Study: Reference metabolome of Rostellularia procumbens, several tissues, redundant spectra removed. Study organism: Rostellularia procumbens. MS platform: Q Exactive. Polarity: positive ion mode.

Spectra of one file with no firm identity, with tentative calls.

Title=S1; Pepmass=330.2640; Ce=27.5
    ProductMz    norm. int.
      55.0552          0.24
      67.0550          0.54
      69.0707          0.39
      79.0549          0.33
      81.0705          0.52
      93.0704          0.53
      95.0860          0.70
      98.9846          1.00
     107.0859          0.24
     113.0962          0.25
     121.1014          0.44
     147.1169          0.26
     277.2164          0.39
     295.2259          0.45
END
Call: Ion C18H36NO4+, likely [M+NH4]+ of C18H32O4; structure open.
Peaks: 55.0552: C4H7+; 67.0550: C5H7+; 69.0707: C5H9+; 79.0549: C6H7+; 81.0705: C6H9+; 93.0704: C7H9+; 95.0860: C7H11+; 107.0859: C8H11+; 113.0962: C7H13O+; 121.1014: C9H13+; 147.1169: C11H15+; 277.2164: C18H29O2+ loss of 2 H2O + NH3

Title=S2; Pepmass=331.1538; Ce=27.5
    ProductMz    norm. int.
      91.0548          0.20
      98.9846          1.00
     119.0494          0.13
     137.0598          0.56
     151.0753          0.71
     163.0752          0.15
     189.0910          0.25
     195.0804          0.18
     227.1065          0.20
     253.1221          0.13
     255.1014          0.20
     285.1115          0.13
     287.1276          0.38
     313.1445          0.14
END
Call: Ion C19H23O5+, likely [M+H]+ of C19H22O5; structure open.
Peaks: 91.0548: C7H7+; 119.0494: C8H7O+; 137.0598: C8H9O2+; 151.0753: C9H11O2+; 163.0752: C10H11O2+; 189.0910: C12H13O2+; 195.0804: C14H11O+; 227.1065: C15H15O2+; 253.1221: C17H17O2+ loss of C2H6O3; 255.1014: C16H15O3+ loss of C3H8O2; 285.1115: C17H17O4+ loss of C2H6O; 287.1276: C17H19O4+ loss of C2H4O; 313.1445: C19H21O4+ loss of H2O

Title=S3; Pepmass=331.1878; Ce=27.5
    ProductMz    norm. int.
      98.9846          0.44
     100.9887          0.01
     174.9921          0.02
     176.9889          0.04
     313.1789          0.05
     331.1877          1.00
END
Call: Ion formula probably C18H28NaO4+.

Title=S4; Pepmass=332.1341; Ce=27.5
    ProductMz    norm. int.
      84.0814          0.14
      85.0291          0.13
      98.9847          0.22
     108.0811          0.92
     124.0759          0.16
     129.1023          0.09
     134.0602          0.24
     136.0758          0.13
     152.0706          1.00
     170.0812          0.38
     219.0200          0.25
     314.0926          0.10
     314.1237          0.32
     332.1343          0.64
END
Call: Tentatively Pyridoxine + O-Hex, Cc1ncc(COC2OC(CO)C(O)C(O)C2O)c(CO)c1O or a related isomer (C14H21NO8, [M+H]+).
Peaks: 84.0814: C5H10N+; 85.0291: C4H5O2+; 108.0811: C7H10N+; 124.0759: C7H10NO+; 134.0602: C8H8NO+; 136.0758: C8H10NO+; 152.0706: C8H10NO2+; 170.0812: C8H12NO3+; 314.1237: C14H20NO7+ loss of H2O; 332.1343: precursor
Structure candidates for C14H21NO8 [M+H]+, most likely first: 0.23 Pyridoxine + O-Hex, Cc1ncc(COC2OC(CO)C(O)C(O)C2O)c(CO)c1O; 0.06 Cc1ncc(COCC2OC(O)C(O)C(O)C2O)c(CO)c1O; 0.04 Cc1ncc(COC2(CO)OC(CO)C(O)C2O)c(CO)c1O; 0.67 other

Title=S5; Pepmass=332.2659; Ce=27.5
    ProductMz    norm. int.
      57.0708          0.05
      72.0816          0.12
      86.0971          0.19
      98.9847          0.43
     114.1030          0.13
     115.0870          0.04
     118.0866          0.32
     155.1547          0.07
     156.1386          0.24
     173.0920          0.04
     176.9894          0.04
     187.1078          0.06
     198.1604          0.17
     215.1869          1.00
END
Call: By mass alone: 156.1386 C9H18NO+, 155.1547 C9H19N2+, 118.0866 C5H12NO2+, 114.1030 C5H12N3+.

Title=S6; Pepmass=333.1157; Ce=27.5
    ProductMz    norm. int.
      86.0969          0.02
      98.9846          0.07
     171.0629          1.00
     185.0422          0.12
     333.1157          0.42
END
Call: Ion C12H22NaO9+, likely [M+Na]+ of C12H22O9; structure open.
Peaks: 171.0629: C6H12NaO4+; 185.0422: C6H10NaO5+; 333.1157: precursor

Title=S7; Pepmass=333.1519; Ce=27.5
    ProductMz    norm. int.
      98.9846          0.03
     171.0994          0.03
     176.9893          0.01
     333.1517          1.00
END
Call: Ion formula probably C13H26NaO8+.
Peaks: 171.0994: C7H16NaO3+; 333.1517: precursor

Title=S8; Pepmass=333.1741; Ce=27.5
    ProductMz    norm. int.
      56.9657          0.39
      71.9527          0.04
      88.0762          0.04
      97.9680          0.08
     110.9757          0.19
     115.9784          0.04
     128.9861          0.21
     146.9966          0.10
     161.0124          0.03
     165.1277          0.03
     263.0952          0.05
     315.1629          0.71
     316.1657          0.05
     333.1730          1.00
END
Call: Likely calcium adduct ion: CaC18H29O3+.

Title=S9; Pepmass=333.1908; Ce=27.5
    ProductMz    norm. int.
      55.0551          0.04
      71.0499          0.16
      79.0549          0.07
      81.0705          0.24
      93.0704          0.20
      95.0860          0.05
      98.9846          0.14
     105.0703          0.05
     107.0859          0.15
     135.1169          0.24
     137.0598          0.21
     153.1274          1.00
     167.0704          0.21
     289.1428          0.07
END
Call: Ion C16H29O7+, likely [M+H]+ of C16H28O7; structure open.
Peaks: 55.0551: C4H7+; 71.0499: C4H7O+; 79.0549: C6H7+; 81.0705: C6H9+; 93.0704: C7H9+; 95.0860: C7H11+; 105.0703: C8H9+; 107.0859: C8H11+; 135.1169: C10H15+; 137.0598: C8H9O2+; 153.1274: C10H17O+; 167.0704: C9H11O3+

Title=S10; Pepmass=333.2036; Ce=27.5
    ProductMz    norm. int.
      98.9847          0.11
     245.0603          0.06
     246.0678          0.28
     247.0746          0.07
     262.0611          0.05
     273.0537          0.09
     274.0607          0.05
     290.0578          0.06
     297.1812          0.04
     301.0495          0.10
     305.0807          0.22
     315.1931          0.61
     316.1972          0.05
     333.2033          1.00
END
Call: Ion formula probably C18H30NaO4+.

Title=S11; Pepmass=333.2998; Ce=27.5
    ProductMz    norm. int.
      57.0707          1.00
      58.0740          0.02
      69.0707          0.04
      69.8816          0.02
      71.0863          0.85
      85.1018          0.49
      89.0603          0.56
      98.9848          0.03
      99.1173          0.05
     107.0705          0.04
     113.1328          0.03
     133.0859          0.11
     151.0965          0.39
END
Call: Tentatively 2-[2-(2-tridecoxyethoxy)ethoxy]ethanol, CCCCCCCCCCCCCOCCOCCOCCO or a related isomer (C19H40O4, [M+H]+).
Peaks: 57.0707: C4H9+; 71.0863: C5H11+; 85.1018: C6H13+; 99.1173: C7H15+; 151.0965: C6H15O4+
Structure candidates for C19H40O4 [M+H]+, most likely first: 0.64 2-[2-(2-tridecoxyethoxy)ethoxy]ethanol, CCCCCCCCCCCCCOCCOCCOCCO; 0.04 2-[2-[2-(11-methyldodecoxy)ethoxy]ethoxy]ethanol, CC(C)CCCCCCCCCCOCCOCCOCCO; 0.32 other

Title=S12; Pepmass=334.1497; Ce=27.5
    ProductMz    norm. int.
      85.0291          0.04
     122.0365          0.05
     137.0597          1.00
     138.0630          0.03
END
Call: Likely 2-Hydroxy-4-(2-hydroxyethyl)phenyl-beta-D-glucopyranoside, OCCc1ccc(OC2OC(CO)C(O)C(O)C2O)c(O)c1 or a close isomer (C14H20O8, [M+NH4]+). Class: Organooxygen compounds.
Peaks: 85.0291: C4H5O2+; 137.0597: C8H9O2+
Structure candidates for C14H20O8 [M+NH4]+, most likely first: 0.11 2-Hydroxy-4-(2-hydroxyethyl)phenyl-beta-D-glucopyranoside, OCCc1ccc(OC2OC(CO)C(O)C(O)C2O)c(O)c1; 0.08 Hydroxytyrosol 1-O-glucoside, OCC1OC(OCCc2ccc(O)c(O)c2)C(O)C(O)C1O; 0.05 Cimidahurinine, OCCc1ccc(O)c(OC2OC(CO)C(O)C(O)C2O)c1; 0.76 other

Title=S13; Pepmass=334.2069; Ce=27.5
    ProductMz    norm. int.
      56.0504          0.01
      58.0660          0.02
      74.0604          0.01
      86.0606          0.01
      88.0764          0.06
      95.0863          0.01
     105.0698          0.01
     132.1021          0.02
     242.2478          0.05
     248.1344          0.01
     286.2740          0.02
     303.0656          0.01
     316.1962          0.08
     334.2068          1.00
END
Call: Mass differences fit H2O to 316.1962. By mass alone: 132.1021 C6H14NO2+, 105.0698 C8H9+, 86.0606 C4H8NO+, 74.0604 C3H8NO+.

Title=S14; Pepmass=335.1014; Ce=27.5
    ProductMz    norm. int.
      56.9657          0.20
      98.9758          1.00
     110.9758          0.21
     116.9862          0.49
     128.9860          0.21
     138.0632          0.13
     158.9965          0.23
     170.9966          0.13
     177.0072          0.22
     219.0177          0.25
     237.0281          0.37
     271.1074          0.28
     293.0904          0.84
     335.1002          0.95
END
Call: Likely calcium adduct ion: CaC12H23O8+.

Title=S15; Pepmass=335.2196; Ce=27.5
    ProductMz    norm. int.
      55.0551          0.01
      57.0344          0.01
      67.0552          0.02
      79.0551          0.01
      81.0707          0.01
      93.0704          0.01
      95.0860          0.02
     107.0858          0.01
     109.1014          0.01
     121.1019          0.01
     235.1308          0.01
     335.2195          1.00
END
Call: Ion C18H32NaO4+, likely [M+Na]+ of C18H32O4; structure open.
Peaks: 55.0551: C4H7+; 57.0344: C3H5O+; 67.0552: C5H7+; 79.0551: C6H7+; 81.0707: C6H9+; 93.0704: C7H9+; 95.0860: C7H11+; 107.0858: C8H11+; 109.1014: C8H13+; 121.1019: C9H13+; 235.1308: C12H20NaO3+; 335.2195: precursor

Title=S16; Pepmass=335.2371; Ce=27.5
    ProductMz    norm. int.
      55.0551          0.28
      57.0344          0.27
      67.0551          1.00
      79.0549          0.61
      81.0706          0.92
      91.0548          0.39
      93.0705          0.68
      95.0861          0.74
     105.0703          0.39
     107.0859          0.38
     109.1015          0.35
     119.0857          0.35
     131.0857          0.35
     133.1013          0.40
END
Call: Ion formula probably C24H31O+. The call may need more than this one scan.
Peaks: 55.0551: C4H7+; 57.0344: C3H5O+; 67.0551: C5H7+; 79.0549: C6H7+; 81.0706: C6H9+; 91.0548: C7H7+; 93.0705: C7H9+; 95.0861: C7H11+; 105.0703: C8H9+; 107.0859: C8H11+; 109.1015: C8H13+; 119.0857: C9H11+; 131.0857: C10H11+; 133.1013: C10H13+

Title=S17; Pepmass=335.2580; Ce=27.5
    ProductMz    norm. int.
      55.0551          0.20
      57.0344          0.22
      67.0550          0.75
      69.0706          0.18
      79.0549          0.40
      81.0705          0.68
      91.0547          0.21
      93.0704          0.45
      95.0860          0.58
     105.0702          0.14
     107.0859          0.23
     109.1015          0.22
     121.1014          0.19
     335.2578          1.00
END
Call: A weak lead: MG 18:3, C21H36O4, [M+H-H2O]+.
Peaks: 55.0551: C4H7+; 57.0344: C3H5O+; 67.0550: C5H7+; 69.0706: C5H9+; 79.0549: C6H7+; 81.0705: C6H9+; 91.0547: C7H7+; 93.0704: C7H9+; 95.0860: C7H11+; 105.0702: C8H9+; 107.0859: C8H11+; 109.1015: C8H13+; 121.1014: C9H13+; 335.2578: precursor

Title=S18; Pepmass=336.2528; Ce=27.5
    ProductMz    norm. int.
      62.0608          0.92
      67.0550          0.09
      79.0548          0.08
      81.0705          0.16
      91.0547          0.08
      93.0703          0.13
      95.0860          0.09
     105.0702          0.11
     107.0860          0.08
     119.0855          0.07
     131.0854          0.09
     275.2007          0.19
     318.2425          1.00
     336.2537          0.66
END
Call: Ion C20H34NO3+, likely [M+H]+ of C20H33NO3; structure open.
Peaks: 62.0608: C2H8NO+; 67.0550: C5H7+; 79.0548: C6H7+; 81.0705: C6H9+; 91.0547: C7H7+; 93.0703: C7H9+; 95.0860: C7H11+; 105.0702: C8H9+; 107.0860: C8H11+; 119.0855: C9H11+; 131.0854: C10H11+; 275.2007: C18H27O2+ loss of C2H7NO; 318.2425: C20H32NO2+ loss of H2O; 336.2537: precursor
Structure candidates for C20H33NO3 [M+H]+, most likely first: 0.32 CCC=CCC1C(=O)C=CC1CCCCCCCC(=O)NCCO; 0.03 CCC=CCC1C=CC(=O)C1CCCCCCCC(=O)NCCO (in silico); 0.65 other

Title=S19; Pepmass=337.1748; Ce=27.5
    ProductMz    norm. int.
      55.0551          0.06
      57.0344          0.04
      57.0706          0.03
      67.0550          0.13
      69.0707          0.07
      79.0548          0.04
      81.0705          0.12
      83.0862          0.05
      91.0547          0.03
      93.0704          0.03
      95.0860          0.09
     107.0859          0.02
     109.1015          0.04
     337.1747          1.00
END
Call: By mass alone: 109.1015 C8H13+, 107.0859 C8H11+, 95.0860 C7H11+, 93.0704 C7H9+, 91.0547 C7H7+.

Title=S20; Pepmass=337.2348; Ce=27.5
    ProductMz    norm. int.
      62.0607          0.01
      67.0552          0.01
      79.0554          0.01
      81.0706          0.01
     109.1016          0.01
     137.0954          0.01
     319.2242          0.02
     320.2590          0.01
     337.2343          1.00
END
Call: Ion formula probably C18H34NaO4+.
Peaks: 67.0552: C5H7+; 81.0706: C6H9+; 109.1016: C8H13+; 137.0954: C9H13O+; 319.2242: C18H32NaO3+ loss of H2O; 337.2343: precursor

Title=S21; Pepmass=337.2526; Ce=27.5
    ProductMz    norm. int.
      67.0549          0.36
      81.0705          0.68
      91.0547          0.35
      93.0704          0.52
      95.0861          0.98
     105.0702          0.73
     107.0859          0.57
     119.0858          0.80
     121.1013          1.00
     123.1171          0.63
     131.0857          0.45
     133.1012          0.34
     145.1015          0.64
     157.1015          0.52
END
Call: Ion formula probably C24H33O+.
Peaks: 67.0549: C5H7+; 81.0705: C6H9+; 91.0547: C7H7+; 93.0704: C7H9+; 95.0861: C7H11+; 105.0702: C8H9+; 107.0859: C8H11+; 119.0858: C9H11+; 121.1013: C9H13+; 123.1171: C9H15+; 131.0857: C10H11+; 133.1012: C10H13+; 145.1015: C11H13+; 157.1015: C12H13+

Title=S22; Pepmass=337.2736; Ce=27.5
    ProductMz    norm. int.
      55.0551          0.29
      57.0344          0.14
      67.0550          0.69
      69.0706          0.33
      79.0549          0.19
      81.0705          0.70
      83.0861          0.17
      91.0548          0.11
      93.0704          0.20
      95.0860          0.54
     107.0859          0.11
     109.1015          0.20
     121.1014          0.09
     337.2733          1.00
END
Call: Probably MG 18:2, C21H38O4, as [M+H-H2O]+.
Peaks: 55.0551: C4H7+; 57.0344: C3H5O+; 67.0550: C5H7+; 69.0706: C5H9+; 79.0549: C6H7+; 81.0705: C6H9+; 83.0861: C6H11+; 91.0548: C7H7+; 93.0704: C7H9+; 95.0860: C7H11+; 107.0859: C8H11+; 109.1015: C8H13+; 121.1014: C9H13+; 337.2733: precursor

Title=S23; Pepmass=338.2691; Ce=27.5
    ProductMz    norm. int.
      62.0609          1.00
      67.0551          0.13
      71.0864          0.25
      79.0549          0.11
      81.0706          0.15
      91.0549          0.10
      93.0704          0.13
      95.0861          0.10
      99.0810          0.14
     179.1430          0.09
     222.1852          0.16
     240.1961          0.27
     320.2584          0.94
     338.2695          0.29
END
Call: Probably NAE 18:3;O, C20H35NO3, as [M+H]+.
Peaks: 62.0609: C2H8NO+; 67.0551: C5H7+; 71.0864: C5H11+; 79.0549: C6H7+; 81.0706: C6H9+; 91.0549: C7H7+; 93.0704: C7H9+; 95.0861: C7H11+; 99.0810: C6H11O+; 179.1430: C12H19O+; 222.1852: C14H24NO+; 240.1961: C14H26NO2+ loss of C6H10O; 320.2584: C20H34NO2+ loss of H2O; 338.2695: precursor

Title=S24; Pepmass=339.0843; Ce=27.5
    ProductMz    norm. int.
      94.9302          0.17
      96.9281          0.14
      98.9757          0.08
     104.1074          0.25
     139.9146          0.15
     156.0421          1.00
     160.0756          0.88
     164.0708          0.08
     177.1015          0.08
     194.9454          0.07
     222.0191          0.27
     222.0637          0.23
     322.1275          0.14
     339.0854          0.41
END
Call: By mass alone: 160.0756 C10H10NO+, 104.1074 C5H14NO+.

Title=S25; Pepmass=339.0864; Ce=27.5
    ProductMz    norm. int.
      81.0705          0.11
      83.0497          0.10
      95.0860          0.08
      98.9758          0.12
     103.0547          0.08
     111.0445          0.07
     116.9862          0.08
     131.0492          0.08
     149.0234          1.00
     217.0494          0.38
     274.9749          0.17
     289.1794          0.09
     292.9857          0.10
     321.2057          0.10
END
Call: Ion C19H15O6+, likely [M+H]+ of C19H14O6; structure open.
Peaks: 83.0497: C5H7O+; 103.0547: C8H7+; 111.0445: C6H7O2+; 131.0492: C9H7O+; 149.0234: C8H5O3+; 217.0494: C12H9O4+
Structure candidates for C19H14O6 [M+H]+, most likely first: 0.04 O=C(C1=CC(c2ccc3c(c2)OCO3)OC1)c1ccc2c(c1)OCO2; 0.03 Cc1cc(=O)oc2cc(OCC(=O)c3ccc4c(c3)OCO4)ccc12; 0.03 C=C(CC(=O)c1ccc2c(c1)OCO2)C(=O)c1ccc2c(c1)OCO2 (in silico); 0.90 other

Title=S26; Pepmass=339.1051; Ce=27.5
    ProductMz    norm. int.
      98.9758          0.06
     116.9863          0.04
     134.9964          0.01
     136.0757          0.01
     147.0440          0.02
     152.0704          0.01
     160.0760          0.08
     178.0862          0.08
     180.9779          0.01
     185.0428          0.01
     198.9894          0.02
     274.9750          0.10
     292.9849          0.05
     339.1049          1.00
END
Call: By mass alone: 152.0704 C8H10NO2+, 136.0757 C8H10NO+.

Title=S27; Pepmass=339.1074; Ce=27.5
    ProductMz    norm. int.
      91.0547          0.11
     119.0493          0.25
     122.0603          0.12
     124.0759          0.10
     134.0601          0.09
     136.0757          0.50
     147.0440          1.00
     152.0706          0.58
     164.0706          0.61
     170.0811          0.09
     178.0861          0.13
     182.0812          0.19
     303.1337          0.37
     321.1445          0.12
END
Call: Tentatively 4-P-Coumaroylquinic acid, O=C(C=Cc1ccc(O)cc1)OC1C(O)CC(O)(C(=O)O)CC1O or a related isomer (C16H18O8, [M+H]+). Much of the strong signal is not assigned to this ion.

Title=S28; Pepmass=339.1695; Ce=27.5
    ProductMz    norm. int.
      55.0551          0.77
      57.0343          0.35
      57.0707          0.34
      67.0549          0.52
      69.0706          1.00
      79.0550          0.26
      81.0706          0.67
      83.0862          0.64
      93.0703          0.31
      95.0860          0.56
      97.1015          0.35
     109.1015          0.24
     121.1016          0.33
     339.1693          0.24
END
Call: By mass alone: 121.1016 C9H13+, 109.1015 C8H13+, 97.1015 C7H13+, 95.0860 C7H11+, 93.0703 C7H9+.

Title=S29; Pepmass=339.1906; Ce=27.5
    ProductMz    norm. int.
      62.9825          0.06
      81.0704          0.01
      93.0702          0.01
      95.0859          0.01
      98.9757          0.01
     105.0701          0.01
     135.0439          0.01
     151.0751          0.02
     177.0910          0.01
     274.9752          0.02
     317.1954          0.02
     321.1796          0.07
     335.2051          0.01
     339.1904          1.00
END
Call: Mass differences fit H2O to 321.1796. By mass alone: 105.0701 C8H9+, 95.0859 C7H11+, 93.0702 C7H9+, 81.0704 C6H9+.
